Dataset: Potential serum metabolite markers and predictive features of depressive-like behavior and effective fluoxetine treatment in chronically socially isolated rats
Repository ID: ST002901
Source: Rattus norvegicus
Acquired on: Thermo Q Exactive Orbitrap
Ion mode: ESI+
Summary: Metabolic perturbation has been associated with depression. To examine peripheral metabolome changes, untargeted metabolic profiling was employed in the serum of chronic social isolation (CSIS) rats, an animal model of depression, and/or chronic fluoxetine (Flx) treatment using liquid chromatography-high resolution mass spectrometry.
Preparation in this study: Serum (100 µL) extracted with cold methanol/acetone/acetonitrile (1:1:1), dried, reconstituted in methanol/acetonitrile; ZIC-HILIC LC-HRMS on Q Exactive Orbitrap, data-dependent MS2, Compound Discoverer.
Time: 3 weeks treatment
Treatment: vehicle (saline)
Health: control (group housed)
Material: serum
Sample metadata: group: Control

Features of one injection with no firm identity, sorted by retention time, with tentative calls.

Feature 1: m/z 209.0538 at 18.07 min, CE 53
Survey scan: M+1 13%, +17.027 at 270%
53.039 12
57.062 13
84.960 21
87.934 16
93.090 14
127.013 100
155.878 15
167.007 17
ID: The ion is C12H12ClO+. What was isolated is the M+2 isotope of that ion.

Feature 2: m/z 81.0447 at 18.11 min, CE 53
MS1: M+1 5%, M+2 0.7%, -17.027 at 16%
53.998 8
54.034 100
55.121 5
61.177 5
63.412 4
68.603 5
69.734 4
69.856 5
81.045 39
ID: The ion is C4H5N2+. May be an in-source fragment. (p = 0.98).
Peak formulas, by exact mass: m/z 54.034 C3H4N+ (HCN lost) | m/z 81.045 C4H5N2+ (precursor)

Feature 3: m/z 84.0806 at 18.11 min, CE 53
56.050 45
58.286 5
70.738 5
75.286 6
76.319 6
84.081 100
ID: The ion is C5H10N+. This scan alone may not settle the call. (p = 0.98) The spectrum may be mixed.
Peak formulas, by exact mass: m/z 56.050 C3H6N+ (C2H4 lost) | m/z 84.081 C5H10N+ (precursor)

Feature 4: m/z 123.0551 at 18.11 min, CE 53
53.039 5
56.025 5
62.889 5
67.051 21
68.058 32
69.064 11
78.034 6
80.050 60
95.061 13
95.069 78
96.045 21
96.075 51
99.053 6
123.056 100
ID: The ion is C6H7N2O+. The spectrum may be mixed.

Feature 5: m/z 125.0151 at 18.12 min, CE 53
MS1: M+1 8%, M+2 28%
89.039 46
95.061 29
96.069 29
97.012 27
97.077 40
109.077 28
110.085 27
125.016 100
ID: The ion is C7H6Cl+. This scan alone may not settle the call.

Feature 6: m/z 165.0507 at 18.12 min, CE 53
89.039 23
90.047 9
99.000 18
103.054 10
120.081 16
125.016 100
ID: No confident formula. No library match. The spectrum may be mixed.

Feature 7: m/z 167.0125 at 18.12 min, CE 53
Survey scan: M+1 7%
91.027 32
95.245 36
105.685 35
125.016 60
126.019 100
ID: Reads as inorganic or metal-containing ion. This scan alone may not settle the call. (p = 0.78)

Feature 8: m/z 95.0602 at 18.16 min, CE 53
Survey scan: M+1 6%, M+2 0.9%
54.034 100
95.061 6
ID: The ion is C5H7N2+. This scan alone may not settle the call. (p = 0.98).
Peak formulas, by exact mass: m/z 54.034 C3H4N+ (C2H3N lost) | m/z 95.061 C5H7N2+ (precursor)

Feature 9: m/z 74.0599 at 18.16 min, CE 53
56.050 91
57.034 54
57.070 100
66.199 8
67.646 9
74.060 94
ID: C3H8NO+; most likely C3H7NO as [M+H]+. No structure assigned. (p = 0.89) The spectrum may be mixed.
Peak formulas, by exact mass: m/z 56.050 C3H6N+ (H2O lost) | m/z 57.034 C3H5O+ (NH3 lost) | m/z 74.060 C3H8NO+ (precursor)
Structure candidates for C3H7NO [M+H]+, most likely first: Aminoacetone, CC(=O)CN (0.51) | other (0.49)

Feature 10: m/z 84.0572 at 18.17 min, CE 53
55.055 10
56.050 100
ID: C3H6N3+; most likely C3H5N3 as [M+H]+. No structure assigned. The spectrum may be mixed.

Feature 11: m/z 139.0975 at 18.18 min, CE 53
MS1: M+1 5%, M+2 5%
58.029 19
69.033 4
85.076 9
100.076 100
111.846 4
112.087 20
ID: The ion is C6H11N4+. This scan alone may not settle the call. Some main peaks are unassigned, so the spectrum may be mixed.

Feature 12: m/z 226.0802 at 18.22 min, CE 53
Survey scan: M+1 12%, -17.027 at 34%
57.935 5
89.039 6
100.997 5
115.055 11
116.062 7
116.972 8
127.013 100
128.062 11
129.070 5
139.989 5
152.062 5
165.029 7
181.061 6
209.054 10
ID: The ion is C12H15ClNO+. What was isolated is the M+2 isotope of that ion.

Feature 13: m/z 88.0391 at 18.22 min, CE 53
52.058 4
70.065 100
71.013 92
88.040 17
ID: The ion is C3H6NO2+. The spectrum may be mixed.

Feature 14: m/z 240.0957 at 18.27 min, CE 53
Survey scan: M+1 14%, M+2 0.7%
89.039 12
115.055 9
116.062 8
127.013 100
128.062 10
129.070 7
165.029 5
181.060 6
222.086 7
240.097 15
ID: The ion is C13H17ClNO+. What was isolated is the M+2 isotope of that ion.

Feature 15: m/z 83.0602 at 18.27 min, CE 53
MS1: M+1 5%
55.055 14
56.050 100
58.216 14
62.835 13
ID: C4H7N2+; most likely C4H6N2 as [M+H]+. No structure assigned. This scan alone may not settle the call. (p = 0.90).
Peak formulas, by exact mass: m/z 56.050 C3H6N+ (HCN lost)
Structure candidates for C4H6N2 [M+H]+, most likely first: Fomepizole, Cc1cn[nH]c1 (0.34) | 4-methylimidazole, Cc1cnc[nH]1 (0.06) | other (0.60)
